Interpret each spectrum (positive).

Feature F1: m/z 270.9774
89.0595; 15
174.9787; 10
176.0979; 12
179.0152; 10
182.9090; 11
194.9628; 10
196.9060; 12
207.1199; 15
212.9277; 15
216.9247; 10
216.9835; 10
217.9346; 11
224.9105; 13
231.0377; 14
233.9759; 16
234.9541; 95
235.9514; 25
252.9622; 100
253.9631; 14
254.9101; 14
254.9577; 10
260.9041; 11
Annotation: Neutral losses: 2 H2O to 234.9541. Retention time: 103 s.

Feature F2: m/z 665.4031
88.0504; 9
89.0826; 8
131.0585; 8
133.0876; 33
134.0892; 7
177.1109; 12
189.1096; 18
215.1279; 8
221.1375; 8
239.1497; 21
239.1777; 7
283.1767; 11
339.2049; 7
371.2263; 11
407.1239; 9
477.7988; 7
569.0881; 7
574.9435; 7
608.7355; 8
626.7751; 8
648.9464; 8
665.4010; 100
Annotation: Tentative composition C29H61O16+. This ion alone may not settle the call. Retention time: 175 s.

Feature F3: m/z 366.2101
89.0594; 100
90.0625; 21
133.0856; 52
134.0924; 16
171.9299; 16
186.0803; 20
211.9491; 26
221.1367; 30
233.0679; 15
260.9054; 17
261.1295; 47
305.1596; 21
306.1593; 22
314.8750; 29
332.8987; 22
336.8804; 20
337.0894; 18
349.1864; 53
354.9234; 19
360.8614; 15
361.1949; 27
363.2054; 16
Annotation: Neutral losses: NH3 to 349.1864. Retention time: 179 s.

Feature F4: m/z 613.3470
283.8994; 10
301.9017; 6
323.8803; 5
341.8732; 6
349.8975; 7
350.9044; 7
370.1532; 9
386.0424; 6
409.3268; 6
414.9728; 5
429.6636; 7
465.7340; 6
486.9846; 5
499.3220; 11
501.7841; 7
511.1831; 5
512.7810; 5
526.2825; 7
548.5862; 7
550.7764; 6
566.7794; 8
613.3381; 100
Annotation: Tentative composition C26H54NaO14+. This ion alone may not settle the call. Retention time: 179 s.

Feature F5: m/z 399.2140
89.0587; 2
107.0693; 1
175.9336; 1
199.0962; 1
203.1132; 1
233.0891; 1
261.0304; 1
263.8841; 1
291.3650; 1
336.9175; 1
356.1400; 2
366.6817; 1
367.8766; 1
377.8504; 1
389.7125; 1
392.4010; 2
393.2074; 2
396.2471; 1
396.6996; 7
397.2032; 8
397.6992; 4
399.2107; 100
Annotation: Unassigned. Retention time: 182 s.

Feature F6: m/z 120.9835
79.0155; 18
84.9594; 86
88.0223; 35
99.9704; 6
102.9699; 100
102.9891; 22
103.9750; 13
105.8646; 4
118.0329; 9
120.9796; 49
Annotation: Reads as inorganic or metal-containing ion. This scan alone may not settle the call. Retention time: 254 s.

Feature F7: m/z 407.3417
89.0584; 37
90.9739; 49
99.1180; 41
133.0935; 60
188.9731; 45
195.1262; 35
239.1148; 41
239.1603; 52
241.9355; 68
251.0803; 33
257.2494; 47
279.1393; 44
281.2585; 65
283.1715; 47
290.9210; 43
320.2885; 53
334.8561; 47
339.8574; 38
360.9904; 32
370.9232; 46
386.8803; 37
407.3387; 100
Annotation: Tentative composition C22H47O6+. This scan alone may not settle the call. Much of the strong signal is not assigned to this ion. Retention time: 401 s.

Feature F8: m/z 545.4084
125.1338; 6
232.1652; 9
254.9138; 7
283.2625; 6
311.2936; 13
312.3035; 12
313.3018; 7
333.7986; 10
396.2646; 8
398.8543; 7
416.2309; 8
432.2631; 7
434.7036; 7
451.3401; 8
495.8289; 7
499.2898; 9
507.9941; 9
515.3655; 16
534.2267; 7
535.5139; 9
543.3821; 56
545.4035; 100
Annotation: Tentative composition C28H58NaO8+. This ion alone may not settle the call. Retention time: 442 s.

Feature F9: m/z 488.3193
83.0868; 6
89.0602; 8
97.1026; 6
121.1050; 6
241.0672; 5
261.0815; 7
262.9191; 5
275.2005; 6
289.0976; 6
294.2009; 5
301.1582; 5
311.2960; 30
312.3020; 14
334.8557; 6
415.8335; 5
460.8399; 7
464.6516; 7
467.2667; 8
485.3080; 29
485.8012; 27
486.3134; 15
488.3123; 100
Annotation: Unassigned. Retention time: 447 s.

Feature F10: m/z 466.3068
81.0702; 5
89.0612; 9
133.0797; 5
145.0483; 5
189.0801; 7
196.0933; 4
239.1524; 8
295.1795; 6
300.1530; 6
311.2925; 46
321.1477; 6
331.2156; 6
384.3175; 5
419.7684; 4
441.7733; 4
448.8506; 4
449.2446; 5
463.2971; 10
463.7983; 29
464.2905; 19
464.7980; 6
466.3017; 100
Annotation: Not annotated. Retention time: 450 s.

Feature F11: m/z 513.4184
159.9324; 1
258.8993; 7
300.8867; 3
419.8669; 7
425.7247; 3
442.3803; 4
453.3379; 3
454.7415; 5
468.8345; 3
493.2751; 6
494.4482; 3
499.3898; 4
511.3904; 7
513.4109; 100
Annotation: Tentative composition C28H58NaO6+. This ion alone may not settle the call. Retention time: 514 s.

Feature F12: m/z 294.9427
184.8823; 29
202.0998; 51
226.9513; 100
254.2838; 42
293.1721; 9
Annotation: Reads as inorganic or metal-containing ion. This scan alone may not settle the call. Retention time: 536 s.

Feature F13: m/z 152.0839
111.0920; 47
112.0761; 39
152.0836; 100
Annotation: Tentative composition C7H10N3O+. This scan alone may not settle the call. Retention time: 595 s.

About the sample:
Source: Homo sapiens
MS platform: maXis
Sample metadata: material: facial skin swab; extract: ethanol-water 1:1; method: C18 reverse phase, ESI positive, maXis; clinical group: healthy
Title: Shiseido skin samples
